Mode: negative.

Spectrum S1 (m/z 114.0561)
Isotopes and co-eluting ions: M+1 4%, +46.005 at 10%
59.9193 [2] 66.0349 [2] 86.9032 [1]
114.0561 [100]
The ion is C5H8NO2-. A better scan would help confirm this. Retention time: 198 s. Collision energy 40.

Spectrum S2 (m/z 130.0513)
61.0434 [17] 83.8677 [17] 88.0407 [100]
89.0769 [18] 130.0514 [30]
The ion is C5H8NO3-. A better scan would help confirm this. Estimated probability 0.96. The spectrum may be mixed. Retention time: 214 s. Collision energy 40.
Fragment ions: 88.0407 C3H6NO2- loss of C2H2O; 130.0514 precursor

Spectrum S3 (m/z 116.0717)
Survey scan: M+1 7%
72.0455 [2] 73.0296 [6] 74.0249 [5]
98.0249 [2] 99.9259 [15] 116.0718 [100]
The ion is C5H10NO2-. Retention time: 216 s. Collision energy 40.

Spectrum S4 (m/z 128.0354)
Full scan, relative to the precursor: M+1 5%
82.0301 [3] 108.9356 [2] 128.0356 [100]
The ion is C5H6NO3-. A better scan would help confirm this. Estimated probability 0.98. Retention time: 229 s. Collision energy 40.
Fragment ions: 82.0301 C4H4NO- loss of CH2O2; 128.0356 precursor

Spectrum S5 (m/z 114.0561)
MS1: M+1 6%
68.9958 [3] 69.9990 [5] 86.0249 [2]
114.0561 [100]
The ion is C5H8NO2-. A better scan would help confirm this. Retention time: 232 s. Collision energy 40.

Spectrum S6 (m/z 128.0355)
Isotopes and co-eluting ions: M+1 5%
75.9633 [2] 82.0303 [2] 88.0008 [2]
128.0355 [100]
Ion formula probably C5H6NO3-. Retention time: 239 s. Collision energy 40.

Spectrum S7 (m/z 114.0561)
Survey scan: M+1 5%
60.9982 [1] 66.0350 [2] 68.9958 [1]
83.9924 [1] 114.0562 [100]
The ion is C5H8NO2-. A better scan would help confirm this. Retention time: 244 s. Collision energy 40.

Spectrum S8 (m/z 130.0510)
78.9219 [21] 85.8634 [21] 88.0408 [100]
Ion formula probably C5H8NO3-. Estimated probability 0.77. The spectrum may be mixed. Retention time: 247 s. Collision energy 40.
Fragment ions: 88.0408 C3H6NO2- loss of C2H2O

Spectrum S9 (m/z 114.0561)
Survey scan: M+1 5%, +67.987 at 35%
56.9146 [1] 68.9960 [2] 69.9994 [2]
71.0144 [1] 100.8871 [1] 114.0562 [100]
The ion is C5H8NO2-. A better scan would help confirm this. Retention time: 255 s. Collision energy 40.

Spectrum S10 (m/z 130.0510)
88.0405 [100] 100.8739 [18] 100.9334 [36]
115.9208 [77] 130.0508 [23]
The ion is C5H8NO3-. A better scan would help confirm this. The spectrum may be mixed. Retention time: 258 s. Collision energy 40.

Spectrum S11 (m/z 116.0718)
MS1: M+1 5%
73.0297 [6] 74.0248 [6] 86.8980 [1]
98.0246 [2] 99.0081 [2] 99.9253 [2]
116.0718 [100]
The ion is C5H10NO2-. Class: Carboxylic acids and derivatives. A better scan would help confirm this. Estimated probability 0.98. Retention time: 261 s. Collision energy 40.
Fragment ions: 73.0297 C3H5O2- loss of C2H5N; 74.0248 C2H4NO2- loss of C3H6; 116.0718 precursor

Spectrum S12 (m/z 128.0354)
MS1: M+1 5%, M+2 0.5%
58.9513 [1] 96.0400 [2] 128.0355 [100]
Ion formula probably C5H6NO3-. A better scan would help confirm this. Retention time: 262 s. Collision energy 40.

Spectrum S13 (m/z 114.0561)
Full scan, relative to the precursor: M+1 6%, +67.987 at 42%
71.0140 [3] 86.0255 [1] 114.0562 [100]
Likely formula C5H9NO2 ([M-H]-, ion C5H8NO2-). Class: Carboxylic acids and derivatives. A better scan would help confirm this. Estimated probability 0.92. Retention time: 278 s. Collision energy 40.
Fragment ions: 71.0140 C3H3O2- loss of C2H5N; 86.0255 C3H4NO2- loss of C2H4; 114.0562 precursor
Candidates for C5H9NO2 [M-H]-, with the chance of each: 4-methylazetidine-2-carboxylic acid, CC1CC(C(=O)O)N1 (0.09); Allylglycine, C=CCC(N)C(=O)O (0.05); Proline, O=C(O)C1CCCN1 (0.04); not listed (0.82)

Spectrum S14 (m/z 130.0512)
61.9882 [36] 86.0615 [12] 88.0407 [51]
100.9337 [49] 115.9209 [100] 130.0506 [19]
Ion formula probably C5H8NO3-. The spectrum may be mixed. Retention time: 281 s. Collision energy 40.

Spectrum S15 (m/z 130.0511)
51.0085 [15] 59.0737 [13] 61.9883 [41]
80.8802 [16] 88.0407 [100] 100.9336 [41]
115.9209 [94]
Ion formula probably C5H8NO3-. The spectrum may be mixed. Retention time: 293 s. Collision energy 40.

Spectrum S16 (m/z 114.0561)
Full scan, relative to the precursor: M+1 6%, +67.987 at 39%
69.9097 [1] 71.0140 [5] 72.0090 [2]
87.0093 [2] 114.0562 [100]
Ion formula probably C5H8NO2-. Estimated probability 0.82. Retention time: 302 s. Collision energy 40.
Fragment ions: 71.0140 C3H3O2- loss of C2H5N; 72.0090 C2H2NO2- loss of C3H6; 114.0562 precursor

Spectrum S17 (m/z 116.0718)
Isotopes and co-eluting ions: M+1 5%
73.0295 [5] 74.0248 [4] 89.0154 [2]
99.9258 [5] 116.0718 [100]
Ion formula probably C5H10NO2-. Class: Carboxylic acids and derivatives. Estimated probability 0.68. Retention time: 307 s. Collision energy 40.
Fragment ions: 73.0295 C3H5O2- loss of C2H5N; 74.0248 C2H4NO2- loss of C3H6; 116.0718 precursor

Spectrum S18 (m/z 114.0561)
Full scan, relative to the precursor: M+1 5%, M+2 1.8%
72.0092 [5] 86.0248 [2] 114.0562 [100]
Ion formula probably C5H8NO2-. A better scan would help confirm this. Estimated probability 0.78. Retention time: 325 s. Collision energy 40.
Fragment ions: 72.0092 C2H2NO2- loss of C3H6; 86.0248 C3H4NO2- loss of C2H4; 114.0562 precursor

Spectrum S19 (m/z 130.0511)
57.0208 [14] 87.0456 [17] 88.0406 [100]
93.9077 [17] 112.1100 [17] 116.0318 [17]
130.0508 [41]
Ion formula probably C5H8NO3-. Estimated probability 0.62. The spectrum may be mixed. Retention time: 328 s. Collision energy 40.
Fragment ions: 87.0456 C4H7O2- loss of HNCO; 88.0406 C3H6NO2- loss of C2H2O; 130.0508 precursor

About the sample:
Organism or sample type: Mus musculus
Instrument: Thermo Q Exactive Orbitrap
Material: tumor interstitial fluid (pancreatic ductal adenocarcinoma)
Treatment: vehicle (saline, oral gavage)
Time: 2 hours after treatment
Sample: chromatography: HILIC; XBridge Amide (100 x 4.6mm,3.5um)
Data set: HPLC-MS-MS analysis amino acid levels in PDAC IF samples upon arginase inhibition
